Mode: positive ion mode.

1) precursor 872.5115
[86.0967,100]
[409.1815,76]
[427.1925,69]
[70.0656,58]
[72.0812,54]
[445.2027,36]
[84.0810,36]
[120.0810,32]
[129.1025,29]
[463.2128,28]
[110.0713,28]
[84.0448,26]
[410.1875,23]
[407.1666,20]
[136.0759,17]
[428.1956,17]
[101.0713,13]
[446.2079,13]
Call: By mass alone: 136.0759 C8H10NO+, 120.0810 C8H10N+, 110.0713 C5H8N3+, 101.0713 C4H9N2O+, 86.0967 C5H12N+, 84.0810 C5H10N+, 84.0448 C4H6NO+, 72.0812 C4H10N+, 70.0656 C4H8N+. Commonly read as 136.0759 (tyrosine immonium), 120.0810 (phenylalanine immonium), 110.0713 (histidine immonium), though other structures fit. Formula: undetermined. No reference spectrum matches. Elutes at 301 s.

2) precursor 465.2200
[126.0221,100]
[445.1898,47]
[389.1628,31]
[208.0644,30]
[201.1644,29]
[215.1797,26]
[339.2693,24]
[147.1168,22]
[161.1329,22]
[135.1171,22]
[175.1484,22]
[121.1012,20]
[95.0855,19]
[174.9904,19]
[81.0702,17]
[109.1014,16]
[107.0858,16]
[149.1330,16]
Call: By mass alone: 161.1329 C12H17+, 149.1330 C11H17+, 147.1168 C11H15+, 135.1171 C10H15+, 121.1012 C9H13+, 109.1014 C8H13+, 107.0858 C8H11+, 95.0855 C7H11+, 81.0702 C6H9+. Formula: undetermined. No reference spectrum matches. Elutes at 301 s.

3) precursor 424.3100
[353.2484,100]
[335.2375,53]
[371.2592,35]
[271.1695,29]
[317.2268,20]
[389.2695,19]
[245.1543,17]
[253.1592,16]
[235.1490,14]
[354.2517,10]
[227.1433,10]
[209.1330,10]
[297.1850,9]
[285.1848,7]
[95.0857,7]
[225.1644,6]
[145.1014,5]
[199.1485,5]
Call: By mass alone: 145.1014 C11H13+, 95.0857 C7H11+. Formula: undetermined. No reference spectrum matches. Elutes at 274 s.

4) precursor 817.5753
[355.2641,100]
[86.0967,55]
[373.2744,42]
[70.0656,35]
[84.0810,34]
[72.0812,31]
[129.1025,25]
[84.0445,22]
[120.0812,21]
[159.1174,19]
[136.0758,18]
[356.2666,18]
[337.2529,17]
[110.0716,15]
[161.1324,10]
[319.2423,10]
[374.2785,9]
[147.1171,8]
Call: By mass alone: 161.1324 C12H17+, 159.1174 C12H15+, 147.1171 C11H15+, 136.0758 C8H10NO+, 120.0812 C8H10N+, 110.0716 C5H8N3+, 86.0967 C5H12N+, 84.0810 C5H10N+, 84.0445 C4H6NO+, 72.0812 C4H10N+, 70.0656 C4H8N+. Commonly read as 136.0758 (tyrosine immonium), 120.0812 (phenylalanine immonium), 86.0967 (leucine or isoleucine immonium), though other structures fit. Formula: undetermined. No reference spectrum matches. Elutes at 271 s.

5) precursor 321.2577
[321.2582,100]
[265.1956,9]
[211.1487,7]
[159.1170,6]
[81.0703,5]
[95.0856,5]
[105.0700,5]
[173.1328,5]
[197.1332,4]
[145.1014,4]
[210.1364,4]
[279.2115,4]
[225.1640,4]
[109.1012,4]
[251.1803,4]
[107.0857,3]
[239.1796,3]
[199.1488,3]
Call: Likely formula C24H36O2 ([M+H-2H2O]+, ion C24H33+). Elutes at 304 s.
Candidates for C24H36O2 [M+H-2H2O]+, with the chance of each: 37% CC12CCC(O)CC1=CC(O)C1C2CCC2(C)C(C3=CCCC3)CCC12; 6% CC#CC(C)(O)C1CCC2C3CC=C4CC(O)CCC4(C)C3CCC21C; 4% C=CCC1(O)CC2C3CC=C4CC(O)CCC4(C)C3CCC2(C)C1=CC; 53% something else
Peak formulas, by exact mass: 321.2582 = C24H33+ (precursor); 279.2115 = C21H27+ (loss of C3H6); 265.1956 = C20H25+ (loss of C4H8); 251.1803 = C19H23+ (loss of C5H10); 239.1796 = C18H23+ (loss of C6H10); 225.1640 = C17H21+ (loss of C7H12); 211.1487 = C16H19+; 199.1488 = C15H19+; 197.1332 = C15H17+; 173.1328 = C13H17+; 159.1170 = C12H15+; 145.1014 = C11H13+; 109.1012 = C8H13+; 107.0857 = C8H11+; 105.0700 = C8H9+; 95.0856 = C7H11+; 81.0703 = C6H9+

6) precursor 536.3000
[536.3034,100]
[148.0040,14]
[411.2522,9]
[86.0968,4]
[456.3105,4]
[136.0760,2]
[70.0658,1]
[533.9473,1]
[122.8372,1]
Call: Ion formula probably C27H47NNaO6S+. This scan alone may not settle the call. Elutes at 276 s.
Candidates for C27H47NO6S [M+Na]+, with the chance of each: 5% COC1CCC2(C)C(C1)CC(O)C1C2CCC2(C)C(C(C)CCC(=O)NCCS(=O)(=O)O)CCC12; 4% CC(CCCC(=O)NCCS(=O)(=O)O)C1CCC2C1C(C)CC1C2C(O)CC2CC(O)CCC21C; 3% COC1CC2CC(O)CCC2(C)C2CCC3(C)C(C(C)CCC(=O)NCCS(=O)(=O)O)CCC3C12; 88% something else
Peak formulas, by exact mass: 536.3034 = C27H47NNaO6S+ (precursor); 136.0760 = C8H10NO+; 86.0968 = C5H12N+; 70.0658 = C4H8N+

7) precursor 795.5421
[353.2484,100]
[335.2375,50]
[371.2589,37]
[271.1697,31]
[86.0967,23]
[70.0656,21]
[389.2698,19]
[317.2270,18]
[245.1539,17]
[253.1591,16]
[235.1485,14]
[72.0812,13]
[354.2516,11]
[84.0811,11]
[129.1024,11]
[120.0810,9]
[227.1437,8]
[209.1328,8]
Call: By mass alone: 120.0810 C8H10N+, 86.0967 C5H12N+, 84.0811 C5H10N+, 72.0812 C4H10N+, 70.0656 C4H8N+. Commonly read as 86.0967 (leucine or isoleucine immonium), 70.0656 (proline immonium), though other structures fit. Formula: undetermined. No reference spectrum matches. Elutes at 275 s.

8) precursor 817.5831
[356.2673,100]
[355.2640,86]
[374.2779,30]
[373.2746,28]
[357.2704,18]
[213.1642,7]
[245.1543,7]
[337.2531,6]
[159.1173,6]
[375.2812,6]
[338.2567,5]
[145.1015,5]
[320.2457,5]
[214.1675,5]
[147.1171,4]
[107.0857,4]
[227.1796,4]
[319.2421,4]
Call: The ion is C48H81O10+. Elutes at 297 s.

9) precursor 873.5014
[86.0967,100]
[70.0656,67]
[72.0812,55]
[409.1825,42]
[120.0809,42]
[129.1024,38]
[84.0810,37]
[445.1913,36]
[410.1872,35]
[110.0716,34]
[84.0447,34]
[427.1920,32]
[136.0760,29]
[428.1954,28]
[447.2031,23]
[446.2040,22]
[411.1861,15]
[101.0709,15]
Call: By mass alone: 136.0760 C8H10NO+, 120.0809 C8H10N+, 110.0716 C5H8N3+, 101.0709 C4H9N2O+, 86.0967 C5H12N+, 84.0810 C5H10N+, 84.0447 C4H6NO+, 72.0812 C4H10N+, 70.0656 C4H8N+. Commonly read as 136.0760 (tyrosine immonium), 120.0809 (phenylalanine immonium), 110.0716 (histidine immonium), though other structures fit. Formula: undetermined. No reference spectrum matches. Elutes at 300 s.

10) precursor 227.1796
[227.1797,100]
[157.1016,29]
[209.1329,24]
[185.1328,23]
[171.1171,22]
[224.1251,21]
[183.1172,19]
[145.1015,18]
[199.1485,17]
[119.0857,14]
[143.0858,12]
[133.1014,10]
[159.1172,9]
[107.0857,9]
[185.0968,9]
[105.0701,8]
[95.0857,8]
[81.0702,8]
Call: Ion formula probably C17H23+. Elutes at 296 s.
Peak formulas, by exact mass: 227.1797 = C17H23+ (precursor); 199.1485 = C15H19+ (loss of C2H4); 185.1328 = C14H17+ (loss of C3H6); 183.1172 = C14H15+ (loss of C3H8); 171.1171 = C13H15+ (loss of C4H8); 159.1172 = C12H15+ (loss of C5H8); 157.1016 = C12H13+ (loss of C5H10); 145.1015 = C11H13+ (loss of C6H10); 143.0858 = C11H11+ (loss of C6H12); 133.1014 = C10H13+ (loss of C7H10); 119.0857 = C9H11+; 107.0857 = C8H11+; 105.0701 = C8H9+; 95.0857 = C7H11+; 81.0702 = C6H9+

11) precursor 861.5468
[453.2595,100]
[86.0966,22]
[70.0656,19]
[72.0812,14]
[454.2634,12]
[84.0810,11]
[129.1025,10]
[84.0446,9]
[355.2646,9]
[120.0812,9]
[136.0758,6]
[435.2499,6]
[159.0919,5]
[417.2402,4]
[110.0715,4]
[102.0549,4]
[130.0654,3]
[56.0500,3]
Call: By mass alone: 136.0758 C8H10NO+, 120.0812 C8H10N+, 86.0966 C5H12N+, 84.0810 C5H10N+, 84.0446 C4H6NO+, 72.0812 C4H10N+, 70.0656 C4H8N+. Commonly read as 86.0966 (leucine or isoleucine immonium), 70.0656 (proline immonium), though other structures fit. Formula: undetermined. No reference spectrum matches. Elutes at 297 s.

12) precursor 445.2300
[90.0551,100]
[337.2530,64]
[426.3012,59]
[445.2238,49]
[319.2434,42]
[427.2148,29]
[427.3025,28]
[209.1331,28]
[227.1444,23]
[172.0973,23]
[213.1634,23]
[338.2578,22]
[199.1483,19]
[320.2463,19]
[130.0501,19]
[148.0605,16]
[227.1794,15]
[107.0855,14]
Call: By mass alone: 172.0973 C8H14NO3+, 130.0501 C5H8NO3+, 107.0855 C8H11+, 90.0551 C3H8NO2+. Formula: undetermined. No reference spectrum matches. Elutes at 276 s.

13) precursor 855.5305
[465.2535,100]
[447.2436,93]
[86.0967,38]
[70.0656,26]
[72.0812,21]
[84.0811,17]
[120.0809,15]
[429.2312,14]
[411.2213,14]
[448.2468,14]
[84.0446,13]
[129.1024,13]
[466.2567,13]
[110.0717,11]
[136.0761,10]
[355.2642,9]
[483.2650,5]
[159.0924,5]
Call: By mass alone: 136.0761 C8H10NO+, 120.0809 C8H10N+, 86.0967 C5H12N+, 84.0811 C5H10N+, 84.0446 C4H6NO+, 72.0812 C4H10N+, 70.0656 C4H8N+. Commonly read as 86.0967 (leucine or isoleucine immonium), 84.0811 (lysine or pipecolate immonium), 70.0656 (proline immonium), though other structures fit. Formula: undetermined. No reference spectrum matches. Elutes at 291 s.

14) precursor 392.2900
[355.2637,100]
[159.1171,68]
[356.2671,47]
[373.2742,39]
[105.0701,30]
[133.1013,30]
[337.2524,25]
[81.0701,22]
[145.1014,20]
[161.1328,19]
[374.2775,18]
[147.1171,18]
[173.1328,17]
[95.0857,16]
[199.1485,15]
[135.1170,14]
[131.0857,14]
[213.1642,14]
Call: Likely formula C24H38O4 ([M+H]+, ion C24H39O4+). Likely class: Steroids and steroid derivatives. What was isolated is the M+1 isotope of that ion. Elutes at 276 s.

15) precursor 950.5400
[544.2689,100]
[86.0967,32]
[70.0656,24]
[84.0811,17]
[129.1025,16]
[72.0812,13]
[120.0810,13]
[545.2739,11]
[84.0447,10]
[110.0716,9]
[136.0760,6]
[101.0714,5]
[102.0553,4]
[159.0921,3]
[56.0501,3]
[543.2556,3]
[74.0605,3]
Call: By mass alone: 136.0760 C8H10NO+, 120.0810 C8H10N+, 110.0716 C5H8N3+, 86.0967 C5H12N+, 84.0811 C5H10N+, 84.0447 C4H6NO+, 72.0812 C4H10N+, 70.0656 C4H8N+. Commonly read as 86.0967 (leucine or isoleucine immonium), 84.0811 (lysine or pipecolate immonium), 70.0656 (proline immonium), though other structures fit. Formula: undetermined. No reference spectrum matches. Elutes at 275 s.

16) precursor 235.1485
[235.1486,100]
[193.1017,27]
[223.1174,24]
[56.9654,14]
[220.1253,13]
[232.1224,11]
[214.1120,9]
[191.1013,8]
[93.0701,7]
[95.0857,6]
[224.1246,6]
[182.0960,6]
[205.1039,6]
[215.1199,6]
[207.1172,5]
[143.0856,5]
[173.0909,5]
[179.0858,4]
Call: Mass differences fit C2H4 to 207.1172, C3H6 to 193.1017, C4H8 to 179.0858. By mass alone: 143.0856 C11H11+. Formula: undetermined. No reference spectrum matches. Elutes at 274 s.

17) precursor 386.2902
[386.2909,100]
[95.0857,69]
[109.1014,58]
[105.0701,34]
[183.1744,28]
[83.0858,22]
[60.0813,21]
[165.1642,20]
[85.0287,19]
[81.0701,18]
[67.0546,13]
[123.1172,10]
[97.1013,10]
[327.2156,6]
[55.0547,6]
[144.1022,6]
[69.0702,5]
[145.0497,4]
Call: Tentatively the lipid CAR 14:1;O (C21H39NO5, [M+H]+). Elutes at 301 s.
Peak formulas, by exact mass: 386.2909 = C21H40NO5+ (precursor); 327.2156 = C18H31O5+ (loss of C3H9N); 183.1744 = C12H23O+; 165.1642 = C12H21+; 145.0497 = C6H9O4+; 144.1022 = C7H14NO2+; 123.1172 = C9H15+; 109.1014 = C8H13+; 105.0701 = C8H9+; 97.1013 = C7H13+; 95.0857 = C7H11+; 85.0287 = C4H5O2+; 83.0858 = C6H11+; 81.0701 = C6H9+; 69.0702 = C5H9+; 67.0546 = C5H7+; 60.0813 = C3H10N+; 55.0547 = C4H7+

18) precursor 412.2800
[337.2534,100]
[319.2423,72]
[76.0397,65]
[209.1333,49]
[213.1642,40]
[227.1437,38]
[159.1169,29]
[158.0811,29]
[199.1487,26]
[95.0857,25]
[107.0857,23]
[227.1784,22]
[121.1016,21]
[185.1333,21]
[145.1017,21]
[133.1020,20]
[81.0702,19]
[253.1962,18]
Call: By mass alone: 159.1169 C12H15+, 145.1017 C11H13+, 133.1020 C10H13+, 121.1016 C9H13+, 107.0857 C8H11+, 95.0857 C7H11+, 81.0702 C6H9+, 76.0397 C2H6NO2+. Formula: undetermined. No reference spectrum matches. Elutes at 270 s.

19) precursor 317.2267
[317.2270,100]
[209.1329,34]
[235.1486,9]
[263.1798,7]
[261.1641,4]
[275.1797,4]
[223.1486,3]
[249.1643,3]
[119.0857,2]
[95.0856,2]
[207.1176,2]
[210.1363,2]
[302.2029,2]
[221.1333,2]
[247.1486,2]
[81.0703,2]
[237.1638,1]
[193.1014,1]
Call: Ion formula probably C24H29+. Elutes at 274 s.
Peak formulas, by exact mass: 317.2270 = C24H29+ (precursor); 275.1797 = C21H23+ (loss of C3H6); 263.1798 = C20H23+ (loss of C4H6); 261.1641 = C20H21+ (loss of C4H8); 249.1643 = C19H21+ (loss of C5H8); 247.1486 = C19H19+ (loss of C5H10); 237.1638 = C18H21+ (loss of C6H8); 235.1486 = C18H19+ (loss of C6H10); 223.1486 = C17H19+ (loss of C7H10); 221.1333 = C17H17+ (loss of C7H12); 209.1329 = C16H17+; 207.1176 = C16H15+; 193.1014 = C15H13+; 119.0857 = C9H11+; 95.0856 = C7H11+; 81.0703 = C6H9+

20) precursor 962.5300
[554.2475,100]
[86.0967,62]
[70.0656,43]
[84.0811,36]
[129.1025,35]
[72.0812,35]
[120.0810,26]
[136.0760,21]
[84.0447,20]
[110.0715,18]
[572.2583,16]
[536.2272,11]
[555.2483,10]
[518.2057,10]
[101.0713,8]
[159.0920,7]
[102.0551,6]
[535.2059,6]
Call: By mass alone: 159.0920 C10H11N2+, 136.0760 C8H10NO+, 120.0810 C8H10N+, 110.0715 C5H8N3+, 102.0551 C4H8NO2+, 101.0713 C4H9N2O+, 86.0967 C5H12N+, 84.0811 C5H10N+, 84.0447 C4H6NO+, 72.0812 C4H10N+, 70.0656 C4H8N+. Commonly read as 136.0760 (tyrosine immonium), 120.0810 (phenylalanine immonium), 110.0715 (histidine immonium), though other structures fit. Formula: undetermined. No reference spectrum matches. Elutes at 279 s.

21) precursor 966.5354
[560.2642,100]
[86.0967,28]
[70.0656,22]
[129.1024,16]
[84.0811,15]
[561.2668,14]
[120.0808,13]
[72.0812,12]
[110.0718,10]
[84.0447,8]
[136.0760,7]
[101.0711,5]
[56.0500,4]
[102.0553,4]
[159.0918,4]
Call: By mass alone: 136.0760 C8H10NO+, 120.0808 C8H10N+, 86.0967 C5H12N+, 84.0811 C5H10N+, 84.0447 C4H6NO+, 72.0812 C4H10N+, 70.0656 C4H8N+. Commonly read as 86.0967 (leucine or isoleucine immonium), 70.0656 (proline immonium), though other structures fit. Formula: undetermined. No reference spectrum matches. Elutes at 273 s.

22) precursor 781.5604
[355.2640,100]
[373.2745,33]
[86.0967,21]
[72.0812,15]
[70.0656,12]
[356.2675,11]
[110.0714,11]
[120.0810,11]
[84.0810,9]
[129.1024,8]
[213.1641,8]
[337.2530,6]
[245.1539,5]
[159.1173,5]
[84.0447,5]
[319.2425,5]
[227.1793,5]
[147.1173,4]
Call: By mass alone: 159.1173 C12H15+, 120.0810 C8H10N+, 110.0714 C5H8N3+, 86.0967 C5H12N+, 84.0810 C5H10N+, 84.0447 C4H6NO+, 72.0812 C4H10N+, 70.0656 C4H8N+. Commonly read as 86.0967 (leucine or isoleucine immonium), though other structures fit. Formula: undetermined. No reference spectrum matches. Elutes at 291 s.

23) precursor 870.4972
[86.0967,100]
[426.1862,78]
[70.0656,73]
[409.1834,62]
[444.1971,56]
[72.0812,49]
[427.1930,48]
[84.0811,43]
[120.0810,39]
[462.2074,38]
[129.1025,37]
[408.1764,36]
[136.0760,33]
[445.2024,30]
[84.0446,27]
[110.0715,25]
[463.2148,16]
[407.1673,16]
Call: By mass alone: 136.0760 C8H10NO+, 120.0810 C8H10N+, 110.0715 C5H8N3+, 86.0967 C5H12N+, 84.0811 C5H10N+, 84.0446 C4H6NO+, 72.0812 C4H10N+, 70.0656 C4H8N+. Commonly read as 136.0760 (tyrosine immonium), 120.0810 (phenylalanine immonium), 110.0715 (histidine immonium), though other structures fit. Formula: undetermined. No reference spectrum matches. Elutes at 292 s.

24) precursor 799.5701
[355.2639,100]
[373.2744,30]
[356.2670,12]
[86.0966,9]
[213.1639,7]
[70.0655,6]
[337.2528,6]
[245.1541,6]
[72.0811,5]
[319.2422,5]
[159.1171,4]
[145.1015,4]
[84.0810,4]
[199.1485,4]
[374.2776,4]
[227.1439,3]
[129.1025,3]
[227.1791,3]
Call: Ion formula probably C48H79O9+. Another ion of the same compound would help confirm this. Elutes at 289 s.
Peak formulas, by exact mass: 373.2744 = C24H37O3+; 355.2639 = C24H35O2+; 337.2528 = C24H33O+; 319.2422 = C24H31+; 245.1541 = C16H21O2+; 213.1639 = C16H21+; 159.1171 = C12H15+

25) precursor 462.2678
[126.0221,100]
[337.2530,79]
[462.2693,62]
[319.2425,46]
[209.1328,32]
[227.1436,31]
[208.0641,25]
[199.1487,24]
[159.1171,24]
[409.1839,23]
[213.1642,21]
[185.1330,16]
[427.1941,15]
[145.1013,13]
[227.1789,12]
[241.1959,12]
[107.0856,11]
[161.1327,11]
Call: Ion formula probably C26H40NO4S+. Elutes at 293 s.
Peak formulas, by exact mass: 462.2693 = C26H40NO4S+ (precursor); 337.2530 = C24H33O+; 319.2425 = C24H31+; 241.1959 = C18H25+; 227.1789 = C17H23+; 227.1436 = C16H19O+; 213.1642 = C16H21+; 209.1328 = C16H17+; 208.0641 = C7H14NO4S+; 199.1487 = C15H19+; 185.1330 = C14H17+; 161.1327 = C12H17+; 159.1171 = C12H15+; 145.1013 = C11H13+; 126.0221 = C2H8NO3S+; 107.0856 = C8H11+

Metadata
Organism or sample type: Mus musculus
Mass spectrometer: Q Exactive
Extract: methanol-water (1:1)
Method: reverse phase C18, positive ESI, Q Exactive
Title: ABX 3D Mouse Plates 1-16
